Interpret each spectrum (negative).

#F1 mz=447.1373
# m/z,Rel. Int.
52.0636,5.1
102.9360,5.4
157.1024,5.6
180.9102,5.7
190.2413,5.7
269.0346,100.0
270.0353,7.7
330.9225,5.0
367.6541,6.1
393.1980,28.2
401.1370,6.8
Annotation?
Candidate ion formulas, none certain: C16H23N4O11- 0.08. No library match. The spectrum may be mixed. Eluted at 6.7 min. CE 30.

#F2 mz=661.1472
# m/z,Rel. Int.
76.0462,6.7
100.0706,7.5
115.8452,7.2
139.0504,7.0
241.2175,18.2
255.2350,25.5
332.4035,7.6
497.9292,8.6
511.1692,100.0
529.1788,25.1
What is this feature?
Candidate ion formulas, none certain: C23H33O22- 0.41. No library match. Eluted at 6.7 min. CE 30.

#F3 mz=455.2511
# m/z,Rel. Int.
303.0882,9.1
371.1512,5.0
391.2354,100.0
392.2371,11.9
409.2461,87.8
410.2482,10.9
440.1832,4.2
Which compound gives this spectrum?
Mass differences fit CH2O2 to 409.2461, CH2O2 + H2O to 391.2354. Candidate ion formulas, none certain: C20H39O11- 0.79. Under C20H39O11-: peaks explained: 409.2461 C19H37O9-, 391.2354 C19H35O8-. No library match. Eluted at 6.7 min. CE 30.

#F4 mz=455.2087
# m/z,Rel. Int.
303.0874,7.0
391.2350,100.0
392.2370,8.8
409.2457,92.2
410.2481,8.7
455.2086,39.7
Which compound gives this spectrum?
Best ion formula, uncertain: C26H31O7-. Another ion of the same compound would help confirm this. Much of the strong signal is not assigned to this ion. The spectrum may be mixed. Eluted at 6.7 min. CE 30.

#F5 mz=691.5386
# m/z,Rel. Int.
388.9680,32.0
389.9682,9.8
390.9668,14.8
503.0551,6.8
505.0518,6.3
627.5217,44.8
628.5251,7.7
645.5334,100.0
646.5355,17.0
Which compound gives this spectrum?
Reads as inorganic or metal-containing ion. Eluted at 6.7 min. CE 30.

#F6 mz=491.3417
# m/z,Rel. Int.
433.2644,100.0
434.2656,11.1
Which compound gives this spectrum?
Candidate ion formulas, none certain: C26H51O6S- 0.29. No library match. The spectrum may be mixed. Eluted at 6.7 min. CE 30.

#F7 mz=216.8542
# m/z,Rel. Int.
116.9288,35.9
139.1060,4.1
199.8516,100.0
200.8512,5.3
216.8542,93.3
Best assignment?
Reads as inorganic or metal-containing ion. Eluted at 6.7 min. CE 30.

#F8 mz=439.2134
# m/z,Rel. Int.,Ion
82.0098,1.6,
272.0685,4.6,C15H12O5-•
287.0935,4.2,C16H15O5-
323.0952,4.1,
424.1888,6.5,C25H28O6-•
439.2144,100.0,precursor
What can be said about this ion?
C26H31O6-; most likely C26H32O6 as [M-H]-. No structure assigned. Eluted at 6.7 min. CE 30.

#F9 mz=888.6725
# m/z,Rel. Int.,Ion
101.0249,51.0,C4H5O3-
113.0250,31.0,C5H5O3-
116.9290,32.3,
119.0355,38.7,C4H7O4-
168.0431,9.8,C5H11ClNO3-
201.0749,9.5,
281.2479,9.6,
283.2678,9.2,
305.2497,11.1,C20H33O2-
436.4155,14.5,C28H54NO2-
438.3961,25.3,C27H52NO3-
606.7031,8.1,
625.2585,46.7,
672.6320,100.0,C44H82NO3-
673.6420,14.1,C46H86Cl-
690.6395,49.7,C44H84NO4-
756.0873,13.2,
827.6966,12.5,C49H95O9- (CClN lost)
852.7066,9.3,
Best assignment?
C50H95ClNO9-; most likely C50H95NO9 as [M+Cl]-. No structure assigned. Eluted at 6.7 min. CE 30.

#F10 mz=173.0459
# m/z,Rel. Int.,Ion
67.0556,12.3,C5H7-
85.0298,37.6,C4H5O2- (C3H4O3 lost)
85.0664,22.5,C5H9O- (C2O4 lost)
101.0250,23.7,C4H5O3- (C3H4O2 lost)
111.0454,85.4,C6H7O2- (CH2O3 lost)
129.0203,40.9,C5H5O4- (C2H4O lost)
129.0561,80.1,C6H9O3- (CO2 lost)
145.0514,17.5,C6H9O4- (CO lost)
154.9478,93.4,
162.0477,10.7,
173.0459,100.0,precursor
What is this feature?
C7H9O5-; most likely C7H10O5 as [M-H]-. No structure assigned. Eluted at 6.7 min. CE 30.
Structure candidates for C7H10O5 [M-H]-, most likely first: 2-Oxoheptanedioic acid, O=C(O)CCCCC(=O)C(=O)O: 0.30; C=C(C(=O)O)C(O)CCC(=O)O (in silico): 0.05; 2-(2-oxoethyl)pentanedioic acid, O=CCC(CCC(=O)O)C(=O)O: 0.04; O=C(O)CCC1OC(=O)CC1O (in silico): 0.03; none of these: 0.58

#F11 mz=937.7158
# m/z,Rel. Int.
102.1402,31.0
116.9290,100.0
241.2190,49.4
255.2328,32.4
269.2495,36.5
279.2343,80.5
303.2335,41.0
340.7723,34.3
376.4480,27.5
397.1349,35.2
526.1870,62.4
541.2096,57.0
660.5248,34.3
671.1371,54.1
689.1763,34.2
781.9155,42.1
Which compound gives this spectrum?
Best ion formula, uncertain: C58H97O9-. Much of the strong signal is not assigned to this ion. Eluted at 6.7 min. CE 30.

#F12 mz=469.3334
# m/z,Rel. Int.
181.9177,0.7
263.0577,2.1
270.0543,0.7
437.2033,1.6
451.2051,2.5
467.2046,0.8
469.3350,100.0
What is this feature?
Best ion formula, uncertain: C30H45O4-. Eluted at 6.7 min. CE 30.

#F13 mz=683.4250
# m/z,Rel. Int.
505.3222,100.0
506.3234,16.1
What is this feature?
Candidate ion formulas, none certain: C34H59N4O10- 0.24. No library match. Eluted at 6.7 min. CE 30.

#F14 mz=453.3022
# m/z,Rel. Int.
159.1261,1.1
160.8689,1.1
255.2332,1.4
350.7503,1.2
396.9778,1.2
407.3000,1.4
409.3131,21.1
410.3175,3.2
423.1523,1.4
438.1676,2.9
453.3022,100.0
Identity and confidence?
Mass differences fit CO2 to 409.3131. Candidate ion formulas, none certain: C29H41O4- 0.65. Under C29H41O4-: main product ions: 409.3131 C28H41O2-, 255.2332 C16H31O2-. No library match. Eluted at 6.8 min. CE 30.

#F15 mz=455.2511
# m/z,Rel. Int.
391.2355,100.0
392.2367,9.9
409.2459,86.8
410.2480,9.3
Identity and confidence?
Mass differences fit CH2O2 to 409.2459, CH2O2 + H2O to 391.2355. Candidate ion formulas, none certain: C21H35N4O7- 0.12. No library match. Eluted at 6.8 min. CE 30.

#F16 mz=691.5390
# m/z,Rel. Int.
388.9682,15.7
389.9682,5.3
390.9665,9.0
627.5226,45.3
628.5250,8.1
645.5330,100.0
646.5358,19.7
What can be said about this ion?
Reads as inorganic or metal-containing ion. Eluted at 6.8 min. CE 30.

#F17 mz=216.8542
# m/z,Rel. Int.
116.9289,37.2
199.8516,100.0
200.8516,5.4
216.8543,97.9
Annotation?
Reads as inorganic or metal-containing ion. Eluted at 6.8 min. CE 30.

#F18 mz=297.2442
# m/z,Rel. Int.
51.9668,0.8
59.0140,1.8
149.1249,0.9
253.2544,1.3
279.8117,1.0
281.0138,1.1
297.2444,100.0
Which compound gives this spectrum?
Best ion formula, uncertain: C18H33O3-. Eluted at 6.8 min. CE 30.

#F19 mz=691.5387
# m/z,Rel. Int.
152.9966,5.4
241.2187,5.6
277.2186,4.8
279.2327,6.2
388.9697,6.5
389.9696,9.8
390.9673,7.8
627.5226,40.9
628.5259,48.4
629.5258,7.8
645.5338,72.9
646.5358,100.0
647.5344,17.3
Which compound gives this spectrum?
Reads as inorganic or metal-containing ion. A better scan would help confirm this. Eluted at 6.8 min. CE 30.

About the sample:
Sample origin: Chryseobacterium timonianum
Instrument: Thermo Orbitrap Exploris 120
Preparation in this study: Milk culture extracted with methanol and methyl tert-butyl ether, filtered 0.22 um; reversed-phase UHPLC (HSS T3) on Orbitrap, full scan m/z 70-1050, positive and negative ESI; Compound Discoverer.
Group: psychrophile
Treatment: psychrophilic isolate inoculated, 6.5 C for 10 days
Strain: isolate C5
Method: negative ion mode
Material: sterilized milk culture
Title: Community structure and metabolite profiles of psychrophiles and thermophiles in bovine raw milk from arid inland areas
